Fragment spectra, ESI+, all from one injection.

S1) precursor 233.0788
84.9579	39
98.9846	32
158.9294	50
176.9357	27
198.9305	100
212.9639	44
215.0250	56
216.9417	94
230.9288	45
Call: Reads as inorganic or metal-containing ion. This scan alone may not settle the call. RT 2 s.

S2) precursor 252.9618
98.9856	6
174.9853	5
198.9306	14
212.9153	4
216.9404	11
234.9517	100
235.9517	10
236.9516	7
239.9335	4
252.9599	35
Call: Reads as inorganic or metal-containing ion. RT 8 s.

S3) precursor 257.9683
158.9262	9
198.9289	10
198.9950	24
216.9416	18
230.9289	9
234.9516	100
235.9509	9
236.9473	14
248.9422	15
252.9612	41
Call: Reads as inorganic or metal-containing ion. RT 9 s.

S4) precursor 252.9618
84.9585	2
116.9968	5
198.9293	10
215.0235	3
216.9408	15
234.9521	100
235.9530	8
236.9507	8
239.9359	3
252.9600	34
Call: Reads as inorganic or metal-containing ion. RT 9 s.

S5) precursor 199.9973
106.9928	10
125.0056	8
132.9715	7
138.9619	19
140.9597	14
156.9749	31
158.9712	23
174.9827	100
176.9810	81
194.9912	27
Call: Reads as inorganic or metal-containing ion. RT 11 s.

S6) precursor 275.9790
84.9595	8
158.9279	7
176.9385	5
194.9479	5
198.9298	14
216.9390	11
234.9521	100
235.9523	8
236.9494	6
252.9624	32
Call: Reads as inorganic or metal-containing ion. RT 13 s.

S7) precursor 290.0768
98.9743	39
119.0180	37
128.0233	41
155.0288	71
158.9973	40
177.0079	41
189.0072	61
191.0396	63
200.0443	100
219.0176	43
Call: Probably not a sample metabolite as such: calcium adduct ion, CaC6H20NO9+. RT 18 s.

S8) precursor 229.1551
70.0660	13	C4H8N+
114.0567	5	C5H8NO2+
114.0905	6	C6H12NO+
124.0763	5	C7H10NO+
142.0863	100	C7H12NO2+ loss of C4H9NO
166.0497	9
167.0703	14
184.0606	7
189.0085	7
229.1549	80	precursor
Call: [M]+ of C11H21N2O3; best candidate, uncertain: Tmap, CC(C(=O)N1CCCC1C(=O)[O-])[N+](C)(C)C. This scan alone may not settle the call. RT 24 s.
Candidates, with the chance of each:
Tmap, CC(C(=O)N1CCCC1C(=O)[O-])[N+](C)(C)C as [M]+ 59%
C[N+](C)(C)CCC(=O)N1CCCC1C(=O)O as [M]+ (in silico) 3%
other 38%

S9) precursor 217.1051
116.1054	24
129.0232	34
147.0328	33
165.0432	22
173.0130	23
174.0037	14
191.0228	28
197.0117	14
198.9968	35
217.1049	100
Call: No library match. No formula scored well. RT 27 s.

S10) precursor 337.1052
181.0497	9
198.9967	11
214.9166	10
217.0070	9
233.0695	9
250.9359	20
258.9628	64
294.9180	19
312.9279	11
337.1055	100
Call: Tentative composition C18H18NaO5+. Another ion of the same compound would help confirm this. Some main peaks are unassigned, so the spectrum may be mixed. RT 33 s.

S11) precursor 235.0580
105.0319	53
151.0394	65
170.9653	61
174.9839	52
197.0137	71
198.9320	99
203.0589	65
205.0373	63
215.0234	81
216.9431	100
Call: Tentative composition C10H12NaO5+. Another ion of the same compound would help confirm this. RT 43 s.

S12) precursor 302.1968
102.0911	100	C5H12NO+
123.1170	28	C9H15+
199.0281	13
203.0204	12
215.0604	11
217.0381	16
221.0379	18
233.0669	11
248.9394	13
302.1980	20	precursor
Call: Tentative composition C15H28NO5+. This scan alone may not settle the call. RT 46 s.
Candidates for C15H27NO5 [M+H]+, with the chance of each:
CC1(C)CC(OC(=O)CCC(=O)O)CC(C)(C)N1CCO 15%
CCON1C(C)(C)CC(OC(=O)CCC(=O)O)CC1(C)C 7%
other 78%

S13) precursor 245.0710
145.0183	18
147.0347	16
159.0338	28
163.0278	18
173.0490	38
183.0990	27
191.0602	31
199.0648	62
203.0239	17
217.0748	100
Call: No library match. Candidate ion formulas, none certain: C8H13N4O3S+ (88% of fragment height). Top candidate: [M+H]+ of C8H12N4O3S. Under C8H13N4O3S+: main product ions: 217.0748 C7H13N4O2S+, 203.0239 C5H7N4O3S+, 199.0648 C7H11N4OS+, 191.0602 C5H11N4O2S+, 173.0490 C5H9N4OS+, 159.0338 C4H7N4OS+. Neutral losses: CO to 217.0748, C3H6 to 203.0239, CH2O2 to 199.0648. RT 52 s.

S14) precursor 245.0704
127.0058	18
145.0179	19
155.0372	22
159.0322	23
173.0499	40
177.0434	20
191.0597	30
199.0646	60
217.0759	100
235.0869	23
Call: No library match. Candidate ion formulas, none certain: C8H13N4O3S+ (90% of fragment height). Top candidate: [M+H]+ of C8H12N4O3S. Under C8H13N4O3S+: fragments: 217.0759 C7H13N4O2S+, 199.0646 C7H11N4OS+, 191.0597 C5H11N4O2S+, 177.0434 C4H9N4O2S+, 173.0499 C5H9N4OS+. Neutral losses: CO to 217.0759, CH2O2 to 199.0646. RT 54 s.

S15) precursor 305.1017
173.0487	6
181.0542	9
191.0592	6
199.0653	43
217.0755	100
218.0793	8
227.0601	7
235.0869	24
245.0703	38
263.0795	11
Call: Reads as metal adduct ion. RT 57 s.

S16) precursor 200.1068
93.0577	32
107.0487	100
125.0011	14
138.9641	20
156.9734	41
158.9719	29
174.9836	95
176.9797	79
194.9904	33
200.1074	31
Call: Ion C13H14NO+, likely [M+H]+ of C13H13NO; structure open. Some main peaks are unassigned, so the spectrum may be mixed. RT 62 s.

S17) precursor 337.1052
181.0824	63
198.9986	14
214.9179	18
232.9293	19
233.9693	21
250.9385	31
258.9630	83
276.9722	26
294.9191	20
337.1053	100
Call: The ion is C18H18NaO5+. Another ion of the same compound would help confirm this. Some main peaks are unassigned, so the spectrum may be mixed. RT 66 s.

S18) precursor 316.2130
105.0344	43	C7H5O+
149.0600	100	C9H9O2+
150.0632	9
159.0650	15	C7H11O4+
176.0904	8	C7H14NO4+
216.1234	27	C10H18NO4+
219.0570	6
229.0379	8
247.0491	11
316.2117	6	precursor
Call: Tentatively COC(=O)CCC(=O)OCCN1C(C)(C)CC(O)CC1(C)C or a related isomer (C16H29NO5, [M+H]+). RT 74 s.
Candidates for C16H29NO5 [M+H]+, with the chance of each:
COC(=O)CCC(=O)OCCN1C(C)(C)CC(O)CC1(C)C 41%
C=C(CC(=O)OC)OOCCN1C(C)(C)CC(O)CC1(C)C 7%
COC(=O)CCC(=O)OCCN1C(C)(C)CCC(O)C1(C)C 5%
other 47%

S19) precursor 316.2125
105.0335	42	C7H5O+
116.1066	7	C6H14NO+
149.0596	100	C9H9O2+
150.0647	8
159.0656	14	C7H11O4+
176.0906	10	C7H14NO4+
216.1239	31	C10H18NO4+
229.0363	9
247.0494	11
316.2127	8	precursor
Call: Tentatively COC(=O)CCC(=O)OCCN1C(C)(C)CC(O)CC1(C)C or a related isomer (C16H29NO5, [M+H]+). RT 75 s.
Candidates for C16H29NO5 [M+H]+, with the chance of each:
COC(=O)CCC(=O)OCCN1C(C)(C)CC(O)CC1(C)C 41%
C=C(CC(=O)OC)OOCCN1C(C)(C)CC(O)CC1(C)C 7%
COC(=O)CCC(=O)OCCN1C(C)(C)CCC(O)C1(C)C 5%
other 47%

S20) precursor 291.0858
123.0447	58	C7H7O2+
139.0396	100	C7H7O3+
147.0450	33	C9H7O2+
161.0614	26	C10H9O2+
201.0432	13
203.0619	13
207.0662	14	C11H11O4+ loss of C4H4O2
215.0240	12
219.0561	12
259.1158	56
Call: Likely epicatechin, Oc1cc(O)c2c(c1)OC(c1ccc(O)c(O)c1)C(O)C2 (C15H14O6, [M+H]+). Class: Flavonoids. RT 76 s.
Candidates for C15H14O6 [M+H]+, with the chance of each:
epicatechin, Oc1cc(O)c2c(c1)OC(c1ccc(O)c(O)c1)C(O)C2 78%
Oc1cc(O)c(CC2OC2c2ccc(O)c(O)c2)c(O)c1 3%
other 19%

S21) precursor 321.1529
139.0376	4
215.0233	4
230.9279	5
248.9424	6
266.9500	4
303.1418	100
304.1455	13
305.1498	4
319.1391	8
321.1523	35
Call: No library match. Candidate ion formulas, none certain: C14H25O8+ (43% of fragment height); C18H25O3S+ (43% of fragment height). Top candidate: [M+H]+ of C14H24O8. Under C14H25O8+: fragment formulas: 303.1418 C14H23O7+, 139.0376 C7H7O3+. Neutral losses: H2O to 303.1418. RT 77 s.

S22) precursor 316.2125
105.0333	41	C7H5O+
106.0364	6
115.0378	13	C5H7O3+
149.0594	100	C9H9O2+
150.0637	8
159.0656	36	C7H11O4+
176.0929	16	C7H14NO4+
216.1233	65	C10H18NO4+
217.1285	7
316.2131	14	precursor
Call: Tentatively COC(=O)CCC(=O)OCCN1C(C)(C)CC(O)CC1(C)C or a related isomer (C16H29NO5, [M+H]+). RT 86 s.
Candidates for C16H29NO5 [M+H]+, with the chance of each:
COC(=O)CCC(=O)OCCN1C(C)(C)CC(O)CC1(C)C 41%
C=C(CC(=O)OC)OOCCN1C(C)(C)CC(O)CC1(C)C 7%
COC(=O)CCC(=O)OCCN1C(C)(C)CCC(O)C1(C)C 5%
other 47%

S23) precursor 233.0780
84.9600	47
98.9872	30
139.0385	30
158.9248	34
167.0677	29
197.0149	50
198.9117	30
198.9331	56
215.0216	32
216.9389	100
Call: The ion is C11H14NaO4+. Another ion of the same compound would help confirm this. Some main peaks are unassigned, so the spectrum may be mixed. RT 93 s.

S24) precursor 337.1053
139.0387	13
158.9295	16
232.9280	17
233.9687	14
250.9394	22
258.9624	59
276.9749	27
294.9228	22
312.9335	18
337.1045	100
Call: Tentative composition C18H18NaO5+. Another ion of the same compound would help confirm this. Some main peaks are unassigned, so the spectrum may be mixed. RT 96 s.

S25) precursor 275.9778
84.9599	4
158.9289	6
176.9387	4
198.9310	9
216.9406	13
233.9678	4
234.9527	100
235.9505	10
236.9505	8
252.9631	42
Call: Reads as inorganic or metal-containing ion. RT 98 s.

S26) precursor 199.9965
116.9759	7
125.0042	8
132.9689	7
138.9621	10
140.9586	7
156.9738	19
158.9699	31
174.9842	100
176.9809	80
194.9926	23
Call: Reads as inorganic or metal-containing ion. RT 100 s.

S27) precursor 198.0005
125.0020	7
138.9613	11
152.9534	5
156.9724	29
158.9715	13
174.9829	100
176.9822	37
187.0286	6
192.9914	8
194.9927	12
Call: Reads as inorganic or metal-containing ion. RT 103 s.

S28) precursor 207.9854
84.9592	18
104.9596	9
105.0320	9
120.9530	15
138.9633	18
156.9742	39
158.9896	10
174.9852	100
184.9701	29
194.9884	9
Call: Reads as inorganic or metal-containing ion. RT 105 s.

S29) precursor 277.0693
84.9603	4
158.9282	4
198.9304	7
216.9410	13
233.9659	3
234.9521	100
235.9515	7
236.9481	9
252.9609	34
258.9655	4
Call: Reads as inorganic or metal-containing ion. RT 106 s.

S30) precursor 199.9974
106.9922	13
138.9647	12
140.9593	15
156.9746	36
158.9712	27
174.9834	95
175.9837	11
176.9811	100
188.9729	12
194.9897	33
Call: Reads as inorganic or metal-containing ion. RT 106 s.

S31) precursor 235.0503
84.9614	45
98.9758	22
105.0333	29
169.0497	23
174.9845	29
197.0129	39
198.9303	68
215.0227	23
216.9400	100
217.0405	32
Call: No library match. No formula scored well. Neutral losses: H2O to 217.0405. RT 113 s.

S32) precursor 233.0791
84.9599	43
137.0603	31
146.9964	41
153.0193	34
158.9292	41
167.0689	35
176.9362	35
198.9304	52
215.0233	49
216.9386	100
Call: The ion is C11H14NaO4+. Another ion of the same compound would help confirm this. Some main peaks are unassigned, so the spectrum may be mixed. RT 117 s.

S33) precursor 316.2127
81.0712	11	C6H9+
102.0912	94	C5H12NO+
105.0338	40	C7H5O+
123.1174	29	C9H15+
149.0595	100	C9H9O2+
150.0619	12
199.0273	12
217.0401	28
235.0480	28
316.2128	16	precursor
Call: Ion C16H30NO5+, likely [M+H]+ of C16H29NO5; structure open. Class: Fatty Acyls. RT 119 s.
Candidates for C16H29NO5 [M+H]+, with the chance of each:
COC(=O)CCC(=O)OCCN1C(C)(C)CC(O)CC1(C)C 21%
COC(=O)CCC(=O)OC1CC(C)(C)N(CCO)C(C)(C)C1 (in silico) 6%
other 73%

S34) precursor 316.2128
102.0913	66
105.0335	31	C7H5O+
115.0397	13	C5H7O3+
123.1164	27	C9H15+
149.0603	100	C9H9O2+
150.0632	12
217.0393	27
235.0487	22
261.1326	14
316.2122	14	precursor
Call: Tentative composition C16H30NO5+. RT 121 s.

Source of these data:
Organism: Homo sapiens
Acquired on: impact
Method: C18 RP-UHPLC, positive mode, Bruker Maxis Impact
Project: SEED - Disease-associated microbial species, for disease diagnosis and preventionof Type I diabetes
